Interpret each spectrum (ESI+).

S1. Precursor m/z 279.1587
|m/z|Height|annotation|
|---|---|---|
|149.0233|999|C8H5O3+|
Best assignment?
Ion C16H23O4+, likely [M+H]+ of C16H22O4; structure open. tR 17.1 min.
Ranked candidates for C16H22O4 [M+H]+: Dibutyl phthalate, CCCCOC(=O)c1ccccc1C(=O)OCCCC: 0.27; Diisobutyl phthalate, CC(C)COC(=O)c1ccccc1C(=O)OCC(C)C: 0.08; Octyl hydrogen phthalate, CCCCCCCCOC(=O)c1ccccc1C(=O)O: 0.07; something else: 0.58

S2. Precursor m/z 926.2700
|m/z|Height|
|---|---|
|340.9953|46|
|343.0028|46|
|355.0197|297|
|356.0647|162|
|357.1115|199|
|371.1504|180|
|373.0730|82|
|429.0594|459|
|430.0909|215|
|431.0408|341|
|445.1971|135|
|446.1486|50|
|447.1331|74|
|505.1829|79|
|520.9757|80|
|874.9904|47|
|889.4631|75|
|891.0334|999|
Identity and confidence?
Reads as siloxane background ion. A better scan would help confirm this. tR 17.6 min.

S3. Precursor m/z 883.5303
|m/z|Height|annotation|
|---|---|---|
|282.9727|727||
|601.5160|323||
|623.5089|999|C34H71O9+|
|641.5323|68|C38H73O7+|
Annotation?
Tentatively the lipid PI 38:6 (C47H79O13P, [M+H]+). A better scan would help confirm this. tR 15.9 min.

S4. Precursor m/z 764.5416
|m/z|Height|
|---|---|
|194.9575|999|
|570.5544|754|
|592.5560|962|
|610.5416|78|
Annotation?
Ion formula probably C40H79NO10P+. A better scan would help confirm this. tR 16.2 min.

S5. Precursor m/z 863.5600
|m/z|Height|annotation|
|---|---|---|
|579.3173|80||
|583.3786|132||
|603.5615|999||
|778.5576|572|C45H78O10+•|
|803.5858|171||
|804.5768|50||
|845.6396|126||
Annotation?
Ion formula probably C45H84O13P+. A better scan would help confirm this. tR 17.4 min.

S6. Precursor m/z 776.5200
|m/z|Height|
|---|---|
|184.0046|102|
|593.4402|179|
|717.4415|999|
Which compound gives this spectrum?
Composition C42H76NNaO8P+; not identified further. A better scan would help confirm this. tR 16.7 min.

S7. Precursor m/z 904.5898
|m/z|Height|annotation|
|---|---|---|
|502.4344|62||
|526.3997|184|C30H57NO4P+|
|527.3715|94|C26H56O8P+|
|547.1242|48||
|600.2251|112||
|604.9103|45||
|624.2374|151||
|651.2599|52||
|785.5168|184||
|786.3604|72||
|818.4393|48||
|822.6667|90||
|844.5297|999|C44H79NO12P+ (C3H8O lost)|
|845.4996|230||
|846.5680|48||
|869.9789|61||
|886.8183|44||
|887.5564|135||
Which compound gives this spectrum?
Ion formula probably C47H87NO13P+. A better scan would help confirm this. tR 17.3 min.

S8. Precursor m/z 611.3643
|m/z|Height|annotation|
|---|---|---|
|443.1771|128|C28H28O3P+|
|499.2400|999|C32H36O3P+|
|555.3024|231|C36H44O3P+ (C4H8 lost)|
Identity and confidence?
Ion formula probably C40H52O3P+. Class: Benzene and substituted derivatives. tR 16.7 min.
Ranked candidates for C40H51O3P [M+H]+: CC(C)(C)c1ccc(OP(Oc2ccc(-c3ccccc3)cc2)Oc2ccc(C(C)(C)C)cc2C(C)(C)C)c(C(C)(C)C)c1 (in silico): 0.10; something else: 0.90

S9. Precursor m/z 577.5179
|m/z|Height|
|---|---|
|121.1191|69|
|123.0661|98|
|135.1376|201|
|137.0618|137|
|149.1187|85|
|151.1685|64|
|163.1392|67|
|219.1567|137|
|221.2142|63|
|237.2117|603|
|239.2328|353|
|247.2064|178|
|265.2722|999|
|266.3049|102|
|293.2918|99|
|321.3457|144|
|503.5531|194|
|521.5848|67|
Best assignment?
Composition C37H69O4+; not identified further. A better scan would help confirm this. tR 17.0 min.

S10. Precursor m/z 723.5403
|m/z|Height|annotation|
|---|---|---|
|146.9819|118|C2H5NaO4P+|
|540.4753|999||
|664.4683|404|C36H68NNaO6P+ (C3H9N lost)|
Best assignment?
Tentatively the lipid SM 34:2;O2 (C39H77N2O6P, [M+Na]+). tR 16.7 min.

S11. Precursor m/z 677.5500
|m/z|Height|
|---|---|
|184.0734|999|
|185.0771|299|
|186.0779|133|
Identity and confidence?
Reads as inorganic or metal-containing ion. A better scan would help confirm this. tR 16.0 min.

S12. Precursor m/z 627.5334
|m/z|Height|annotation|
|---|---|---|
|91.0540|171|C7H7+|
|93.0696|110|C7H9+|
|95.0853|290|C7H11+|
|97.1010|103|C7H13+|
|105.0698|166|C8H9+|
|107.0855|70|C8H11+|
|109.1011|185|C8H13+|
|117.0699|69|C9H9+|
|119.0856|219|C9H11+|
|121.1012|75|C9H13+|
|123.1168|100|C9H15+|
|131.0855|89|C10H11+|
|133.1013|167|C10H13+|
|147.1169|78|C11H15+|
|203.1794|202|C15H23+|
|341.3051|999|C21H41O3+|
|395.3161|104|C24H43O4+|
|627.5355|386|precursor|
Identity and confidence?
Ion formula probably C41H71O4+. tR 17.1 min.

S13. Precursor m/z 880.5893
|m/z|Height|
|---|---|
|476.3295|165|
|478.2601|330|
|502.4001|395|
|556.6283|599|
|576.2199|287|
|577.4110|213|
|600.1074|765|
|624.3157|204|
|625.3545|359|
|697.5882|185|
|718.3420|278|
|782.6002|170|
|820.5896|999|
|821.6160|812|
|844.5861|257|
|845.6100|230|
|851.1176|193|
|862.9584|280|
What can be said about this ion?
Ion formula probably C45H87NO13P+. tR 17.4 min.

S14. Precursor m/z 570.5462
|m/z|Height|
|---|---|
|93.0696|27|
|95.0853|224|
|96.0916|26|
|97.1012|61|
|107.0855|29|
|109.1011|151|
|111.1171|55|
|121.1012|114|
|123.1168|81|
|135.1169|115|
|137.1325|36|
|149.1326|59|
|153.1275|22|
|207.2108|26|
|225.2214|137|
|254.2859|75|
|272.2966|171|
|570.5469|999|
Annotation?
By mass alone: 153.1275 C10H17O+, 149.1326 C11H17+, 137.1325 C10H17+, 135.1169 C10H15+, 123.1168 C9H15+, 121.1012 C9H13+, 111.1171 C8H15+, 109.1011 C8H13+, 107.0855 C8H11+, 97.1012 C7H13+, 95.0853 C7H11+, 93.0696 C7H9+. tR 16.1 min.

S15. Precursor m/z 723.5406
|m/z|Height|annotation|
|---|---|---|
|146.9819|120|C2H5NaO4P+|
|540.4755|999||
|664.4686|392|C36H68NNaO6P+ (C3H9N lost)|
Best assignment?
Tentatively the lipid SM 34:2;O2 (C39H77N2O6P, [M+Na]+). tR 16.4 min.

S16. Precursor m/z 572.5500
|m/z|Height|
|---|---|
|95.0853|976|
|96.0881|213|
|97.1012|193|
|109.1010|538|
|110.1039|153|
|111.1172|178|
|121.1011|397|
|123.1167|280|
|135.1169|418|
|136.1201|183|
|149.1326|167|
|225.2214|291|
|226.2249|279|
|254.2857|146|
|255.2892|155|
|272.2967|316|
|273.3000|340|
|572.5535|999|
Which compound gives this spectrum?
By mass alone: 149.1326 C11H17+, 135.1169 C10H15+, 123.1167 C9H15+, 121.1011 C9H13+, 111.1172 C8H15+, 109.1010 C8H13+, 97.1012 C7H13+, 95.0853 C7H11+. tR 16.2 min.

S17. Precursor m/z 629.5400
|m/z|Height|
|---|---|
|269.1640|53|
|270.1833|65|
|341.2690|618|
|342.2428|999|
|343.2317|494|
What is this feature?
Ion formula probably C41H71O4+. The selected precursor is its M+2 isotope peak. tR 17.3 min.

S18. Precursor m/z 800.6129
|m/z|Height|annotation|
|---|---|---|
|93.0611|53||
|146.9818|498||
|184.0732|697|C5H15NO4P+|
|188.9846|55||
|287.0480|49||
|287.0682|64|C12H16O6P+|
|338.8881|52||
|392.6942|63||
|540.9740|64||
|569.7048|59||
|570.5452|171|C35H72NO4+|
|595.4726|215|C35H66NO4P+•|
|617.4533|999|C34H66O7P+|
|668.2486|64||
|713.4882|109||
|741.4503|125||
What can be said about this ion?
Ion C45H87NO8P+, likely [M+H]+ of C45H86NO8P; structure open. Class: Glycerophospholipids. A better scan would help confirm this. tR 16.2 min.

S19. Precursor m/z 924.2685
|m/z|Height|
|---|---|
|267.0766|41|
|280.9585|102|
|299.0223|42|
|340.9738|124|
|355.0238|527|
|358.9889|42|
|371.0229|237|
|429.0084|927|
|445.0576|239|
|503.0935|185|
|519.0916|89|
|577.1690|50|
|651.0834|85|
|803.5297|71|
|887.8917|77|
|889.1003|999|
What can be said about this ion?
Reads as siloxane background ion. A better scan would help confirm this. tR 17.6 min.

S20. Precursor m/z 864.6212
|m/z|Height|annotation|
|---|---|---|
|603.6956|54||
|604.6183|223||
|779.4584|158||
|806.5461|999|C42H80NO11S+ (C4H10 lost)|
Which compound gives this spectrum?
Ion formula probably C46H90NO11S+. A better scan would help confirm this. tR 17.4 min.

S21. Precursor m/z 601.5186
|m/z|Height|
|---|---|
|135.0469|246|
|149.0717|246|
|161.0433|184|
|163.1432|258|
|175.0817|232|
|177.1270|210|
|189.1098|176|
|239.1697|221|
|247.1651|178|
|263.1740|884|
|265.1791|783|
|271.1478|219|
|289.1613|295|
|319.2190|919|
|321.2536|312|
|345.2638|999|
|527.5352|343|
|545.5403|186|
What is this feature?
Composition C39H69O4+; not identified further. A better scan would help confirm this. tR 15.9 min.

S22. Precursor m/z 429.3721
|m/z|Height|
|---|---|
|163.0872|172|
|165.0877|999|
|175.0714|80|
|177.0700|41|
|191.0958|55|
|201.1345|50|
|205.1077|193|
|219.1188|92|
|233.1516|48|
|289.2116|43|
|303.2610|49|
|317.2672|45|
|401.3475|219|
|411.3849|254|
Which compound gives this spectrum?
Composition C29H49O2+; not identified further. A better scan would help confirm this. Much of the strong signal is not assigned to this ion. tR 16.0 min.

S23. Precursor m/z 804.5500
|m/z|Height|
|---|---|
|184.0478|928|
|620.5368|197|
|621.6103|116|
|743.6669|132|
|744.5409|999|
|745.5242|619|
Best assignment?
Ion formula probably C46H79NO8P+. A better scan would help confirm this. tR 16.3 min.

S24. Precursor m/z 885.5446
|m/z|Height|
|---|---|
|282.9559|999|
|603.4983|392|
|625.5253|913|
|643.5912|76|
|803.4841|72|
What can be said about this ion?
Ion formula probably C45H83NaO13P+. A better scan would help confirm this. tR 17.4 min.

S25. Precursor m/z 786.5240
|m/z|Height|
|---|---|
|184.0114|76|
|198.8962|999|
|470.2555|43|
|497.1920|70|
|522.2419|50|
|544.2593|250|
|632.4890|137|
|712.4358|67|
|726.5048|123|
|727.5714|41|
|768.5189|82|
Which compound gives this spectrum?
Ion formula probably C40H78NNaO10P+. Another ion of the same compound would help confirm this. tR 16.3 min.

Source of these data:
Mass spectrometer: LTQ Velos ETD
Run type: pooled QC
Method: LC-MS/MS lipidomics, positive mode
Study: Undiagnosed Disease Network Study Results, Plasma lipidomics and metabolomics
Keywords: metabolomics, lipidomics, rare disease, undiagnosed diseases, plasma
